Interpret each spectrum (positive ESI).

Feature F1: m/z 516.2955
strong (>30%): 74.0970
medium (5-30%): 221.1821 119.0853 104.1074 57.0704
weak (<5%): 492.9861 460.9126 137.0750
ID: Small ions: 119.0853 C9H11+, 104.1074 C5H14NO+. tR 331 s.

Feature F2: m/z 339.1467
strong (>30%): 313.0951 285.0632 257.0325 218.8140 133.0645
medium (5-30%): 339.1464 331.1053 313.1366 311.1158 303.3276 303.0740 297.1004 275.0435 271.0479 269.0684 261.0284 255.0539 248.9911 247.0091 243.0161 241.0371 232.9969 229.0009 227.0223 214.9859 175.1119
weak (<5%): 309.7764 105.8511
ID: Neutral losses: C3H6 to 297.1004. Small ions: 133.0645 C9H9O+. tR 331 s.

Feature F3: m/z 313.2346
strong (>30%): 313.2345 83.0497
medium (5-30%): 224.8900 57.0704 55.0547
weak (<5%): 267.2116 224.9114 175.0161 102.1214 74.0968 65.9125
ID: Tentatively 2-[2-(2-decoxyethoxy)ethoxy]ethanol, CCCCCCCCCCOCCOCCOCCO or a related isomer (C16H34O4, [M+Na]+). Class: Organooxygen compounds. Another ion of the same compound would help confirm this. (p = 0.50). tR 332 s.
Peaks: m/z 55.0547 C4H7+; m/z 57.0704 C4H9+; m/z 83.0497 C5H7O+; m/z 313.2345 C16H34NaO4+ precursor

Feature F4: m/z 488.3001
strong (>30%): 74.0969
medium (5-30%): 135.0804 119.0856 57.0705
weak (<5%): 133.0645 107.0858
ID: Ion formula probably C28H42NO6+. A better scan would help confirm this. (p = 0.79). tR 332 s.
Peaks: m/z 57.0705 C4H9+; m/z 74.0969 C4H12N+; m/z 119.0856 C9H11+; m/z 135.0804 C9H11O+

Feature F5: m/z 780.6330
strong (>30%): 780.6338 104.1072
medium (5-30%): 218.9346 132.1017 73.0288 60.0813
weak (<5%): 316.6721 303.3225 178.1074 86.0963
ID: C46H86NO8+; most likely C46H86NO8 as [M]+. No structure assigned. (p = 0.89). tR 333 s.
Peaks: m/z 60.0813 C3H10N+; m/z 73.0288 C3H5O2+; m/z 86.0963 C5H12N+; m/z 104.1072 C5H14NO+; m/z 132.1017 C6H14NO2+; m/z 780.6338 C46H86NO8+ precursor

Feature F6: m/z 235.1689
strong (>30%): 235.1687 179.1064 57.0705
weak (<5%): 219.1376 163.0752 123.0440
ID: Likely 3,5-Ditert-butyl-4-hydroxybenzaldehyde, CC(C)(C)c1cc(C=O)cc(C(C)(C)C)c1O (C15H22O2, [M+H]+). (p = 0.88). tR 339 s.
Ranked candidates for C15H22O2 [M+H]+: 3,5-Ditert-butyl-4-hydroxybenzaldehyde, CC(C)(C)c1cc(C=O)cc(C(C)(C)C)c1O: 88%; 3,5-Di-tert-butylsalicylaldehyde, CC(C)(C)c1cc(C=O)c(O)c(C(C)(C)C)c1: 6%; none of these: 6%
Peaks: m/z 57.0705 C4H9+ (piece *C(C)(C)C); m/z 123.0440 C7H7O2+; m/z 179.1064 C11H15O2+ (piece *c1cc(C=O)cc(C(C)(C)C)c1O); m/z 235.1687 C15H23O2+ precursor

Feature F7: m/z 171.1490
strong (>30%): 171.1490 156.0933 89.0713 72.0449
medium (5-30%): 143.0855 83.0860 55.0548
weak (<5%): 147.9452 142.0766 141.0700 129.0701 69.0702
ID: [M+H]+ of C9H18N2O; best candidate, uncertain: 3-Cyclohexyl-1,1-dimethylurea, CN(C)C(=O)NC1CCCCC1. (p = 0.54). tR 340 s.
Ranked candidates for C9H18N2O [M+H]+: 3-Cyclohexyl-1,1-dimethylurea, CN(C)C(=O)NC1CCCCC1: 54%; none of these: 46%
Peaks: m/z 55.0548 C4H7+; m/z 72.0449 C3H6NO+; m/z 83.0860 C6H11+; m/z 89.0713 C3H9N2O+; m/z 171.1490 C9H19N2O+ precursor

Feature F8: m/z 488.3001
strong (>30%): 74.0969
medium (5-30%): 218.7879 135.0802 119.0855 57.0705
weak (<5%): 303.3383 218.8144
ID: Tentative formulas, best first: C28H42NO6+ (score 0.76, explains 68%). If C28H42NO6+: peaks explained: 135.0802 C9H11O+, 119.0855 C9H11+, 57.0705 C4H9+. tR 343 s.

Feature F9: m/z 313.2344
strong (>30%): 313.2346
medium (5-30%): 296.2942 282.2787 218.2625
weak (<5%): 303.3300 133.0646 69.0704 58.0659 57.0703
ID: The ion is C16H34NaO4+. Another ion of the same compound would help confirm this. tR 344 s.

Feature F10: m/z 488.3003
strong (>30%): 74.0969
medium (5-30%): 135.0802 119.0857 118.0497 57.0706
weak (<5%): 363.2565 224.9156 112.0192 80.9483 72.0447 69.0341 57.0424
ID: Small ions: 135.0802 C9H11O+, 119.0857 C9H11+, 118.0497 C4H8NO3+. tR 351 s.

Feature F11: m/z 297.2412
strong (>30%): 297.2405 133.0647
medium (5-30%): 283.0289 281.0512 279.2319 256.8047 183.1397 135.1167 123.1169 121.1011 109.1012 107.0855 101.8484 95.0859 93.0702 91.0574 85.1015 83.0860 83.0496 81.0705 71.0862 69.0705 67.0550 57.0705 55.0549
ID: Neutral losses: H2O to 279.2319. Tentative formulas, best first: C18H33O3+ (score 0.60, explains 61%). If C18H33O3+: fragments: 279.2319 C18H31O2+, 135.1167 C10H15+, 133.0647 C9H9O+, 123.1169 C9H15+, 121.1011 C9H13+, 109.1012 C8H13+, 107.0855 C8H11+, 95.0859 C7H11+, 93.0702 C7H9+, 85.1015 C6H13+, 83.0860 C6H11+, 83.0496 C5H7O+, 81.0705 C6H9+, 71.0862 C5H11+, 69.0705 C5H9+, 67.0550 C5H7+, 57.0705 C4H9+, 55.0549 C4H7+. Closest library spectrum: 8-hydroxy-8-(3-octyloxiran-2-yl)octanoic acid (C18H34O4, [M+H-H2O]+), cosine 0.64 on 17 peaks; too weak to name it. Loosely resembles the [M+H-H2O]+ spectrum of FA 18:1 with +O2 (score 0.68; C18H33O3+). tR 352 s.

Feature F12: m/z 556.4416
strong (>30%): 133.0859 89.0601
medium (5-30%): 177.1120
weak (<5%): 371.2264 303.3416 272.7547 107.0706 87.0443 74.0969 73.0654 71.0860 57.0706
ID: [M+NH4]+ of C28H58O9; probably Octaethylene glycol monododecyl ether, CCCCCCCCCCCCOCCOCCOCCOCCOCCOCCOCCOCCO or a near isomer. Class: Organooxygen compounds. (p = 0.71). tR 354 s.
Ranked candidates for C28H58O9 [M+NH4]+: Octaethylene glycol monododecyl ether, CCCCCCCCCCCCOCCOCCOCCOCCOCCOCCOCCOCCO: 71%; none of these: 29%
Peaks: m/z 87.0443 C4H7O2+; m/z 89.0601 C4H9O2+; m/z 133.0859 C6H13O3+; m/z 177.1120 C8H17O4+

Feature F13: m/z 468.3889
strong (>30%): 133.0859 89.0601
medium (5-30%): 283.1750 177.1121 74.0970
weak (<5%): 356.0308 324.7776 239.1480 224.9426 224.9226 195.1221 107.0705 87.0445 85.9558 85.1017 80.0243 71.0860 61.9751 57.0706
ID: C24H54NO7+; most likely C24H50O7 as [M+NH4]+. No structure assigned. (p = 0.83). tR 355 s.
Ranked candidates for C24H50O7 [M+NH4]+: Hexaethylene glycol monododecyl ether, CCCCCCCCCCCCOCCOCCOCCOCCOCCOCCO: 38%; CCCCCCCCCCC(C)OCCOCCOCCOCCOCCOCCO (in silico): 5%; none of these: 57%
Peaks: m/z 283.1750 C12H27O7+

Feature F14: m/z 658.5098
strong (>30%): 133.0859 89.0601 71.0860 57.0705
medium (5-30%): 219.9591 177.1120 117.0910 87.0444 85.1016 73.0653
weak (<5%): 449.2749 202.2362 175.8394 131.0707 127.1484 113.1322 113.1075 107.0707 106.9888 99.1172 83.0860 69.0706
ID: Tentatively C13-Alcohol-10-ethoxylate, CCCCCCCCCCCCCOCCOCCOCCOCCOCCOCCOCCOCCOCCOCCO or a related isomer (C33H68O11, [M+NH4]+). (p = 0.52). tR 358 s.
Ranked candidates for C33H68O11 [M+NH4]+: C13-Alcohol-10-ethoxylate, CCCCCCCCCCCCCOCCOCCOCCOCCOCCOCCOCCOCCOCCOCCO: 38%; CC(C)CCCCCCCCCCOCCOCCOCCOCCOCCOCCOCCOCCOCCOCCO: 4%; none of these: 58%
Peaks: m/z 57.0705 C4H9+; m/z 71.0860 C5H11+; m/z 73.0653 C4H9O+; m/z 85.1016 C6H13+; m/z 87.0444 C4H7O2+; m/z 89.0601 C4H9O2+; m/z 99.1172 C7H15+; m/z 107.0707 C4H11O3+; m/z 117.0910 C6H13O2+; m/z 133.0859 C6H13O3+; m/z 177.1120 C8H17O4+

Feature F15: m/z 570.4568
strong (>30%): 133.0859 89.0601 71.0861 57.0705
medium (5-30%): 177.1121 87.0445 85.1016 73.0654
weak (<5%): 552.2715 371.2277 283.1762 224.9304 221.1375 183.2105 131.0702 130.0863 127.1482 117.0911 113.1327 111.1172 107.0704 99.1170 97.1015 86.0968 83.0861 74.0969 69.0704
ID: Tentatively CCCCCCCCCCCCCOCCOCCOCCOCCOCCOCCOCCOCCO or a related isomer (C29H60O9, [M+NH4]+). Class: Organooxygen compounds. (p = 0.52). tR 359 s.
Ranked candidates for C29H60O9 [M+NH4]+: CCCCCCCCCCCCCOCCOCCOCCOCCOCCOCCOCCOCCO: 41%; CC(C)CCCCCCCCCCOCCOCCOCCOCCOCCOCCOCCOCCO: 10%; none of these: 49%
Peaks: m/z 57.0705 C4H9+; m/z 69.0704 C5H9+; m/z 71.0861 C5H11+; m/z 73.0654 C4H9O+; m/z 85.1016 C6H13+; m/z 87.0445 C4H7O2+; m/z 89.0601 C4H9O2+; m/z 99.1170 C7H15+; m/z 133.0859 C6H13O3+; m/z 177.1121 C8H17O4+

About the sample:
Sample origin: Bacillus subtilis
Mass spectrometer: Q Exactive HF
Preparation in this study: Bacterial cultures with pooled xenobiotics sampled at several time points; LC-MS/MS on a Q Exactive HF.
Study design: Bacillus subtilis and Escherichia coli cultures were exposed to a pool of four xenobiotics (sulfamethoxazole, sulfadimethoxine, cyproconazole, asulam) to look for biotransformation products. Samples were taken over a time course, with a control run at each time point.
Time: time point 0
Method: Q Exactive HF
Study: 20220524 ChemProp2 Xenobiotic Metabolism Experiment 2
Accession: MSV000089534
